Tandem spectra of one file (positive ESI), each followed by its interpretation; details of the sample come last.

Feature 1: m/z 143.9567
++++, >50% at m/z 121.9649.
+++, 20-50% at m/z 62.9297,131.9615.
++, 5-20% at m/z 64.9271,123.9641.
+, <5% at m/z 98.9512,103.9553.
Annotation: Reads as inorganic or metal-containing ion. RT 710 s.

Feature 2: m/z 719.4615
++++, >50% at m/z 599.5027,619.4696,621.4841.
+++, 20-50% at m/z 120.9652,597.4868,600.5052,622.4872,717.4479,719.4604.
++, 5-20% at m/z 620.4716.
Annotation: Tentatively the lipid PA 36:4 (C39H69O8P, [M+Na]+). RT 713 s.

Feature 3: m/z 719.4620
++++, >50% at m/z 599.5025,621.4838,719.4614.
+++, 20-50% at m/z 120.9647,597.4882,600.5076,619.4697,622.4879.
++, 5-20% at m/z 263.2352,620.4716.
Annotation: Losses from the precursor: H3PO4 to 621.4838. Tentatively the lipid PA 36:4 (C39H69O8P, [M+Na]+). RT 714 s.

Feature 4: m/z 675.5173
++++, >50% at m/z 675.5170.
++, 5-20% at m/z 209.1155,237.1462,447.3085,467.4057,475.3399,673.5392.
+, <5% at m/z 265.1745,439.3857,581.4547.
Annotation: Ion formula C39H72NaO7+; adduct and structure open. This scan alone may not settle the call. RT 715 s.

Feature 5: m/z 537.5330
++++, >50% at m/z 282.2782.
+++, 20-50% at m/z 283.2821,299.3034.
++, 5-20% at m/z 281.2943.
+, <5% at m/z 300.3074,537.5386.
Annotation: [M+H]+ of C34H68N2O2; a weak lead is N-[2-(hexadecanoylamino)ethyl]hexadecanamide, CCCCCCCCCCCCCCCC(=O)NCCNC(=O)CCCCCCCCCCCCCCC or something close to it. Likely class: Fatty Acyls. RT 717 s.
Ranked candidates for C34H68N2O2 [M+H]+: 0.68 N-[2-(hexadecanoylamino)ethyl]hexadecanamide, CCCCCCCCCCCCCCCC(=O)NCCNC(=O)CCCCCCCCCCCCCCC; 0.32 other

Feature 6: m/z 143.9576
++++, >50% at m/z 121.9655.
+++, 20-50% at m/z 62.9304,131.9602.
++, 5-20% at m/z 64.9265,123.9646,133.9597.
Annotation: Reads as inorganic or metal-containing ion. RT 731 s.

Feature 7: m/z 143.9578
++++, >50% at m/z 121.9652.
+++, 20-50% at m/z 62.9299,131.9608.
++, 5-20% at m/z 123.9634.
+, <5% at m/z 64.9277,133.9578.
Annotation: Reads as inorganic or metal-containing ion. RT 733 s.

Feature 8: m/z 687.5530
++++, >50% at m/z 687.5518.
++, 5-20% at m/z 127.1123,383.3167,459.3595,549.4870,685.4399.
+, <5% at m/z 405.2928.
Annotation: Ion formula C41H76NaO6+; adduct and structure open. This scan alone may not settle the call. RT 733 s.

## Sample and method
Source given for the study: food metagenome
Mass spectrometer: maXis
Sample: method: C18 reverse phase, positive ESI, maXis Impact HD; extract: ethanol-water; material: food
Title: GFOP - Food - Plate1-26;28
Accession: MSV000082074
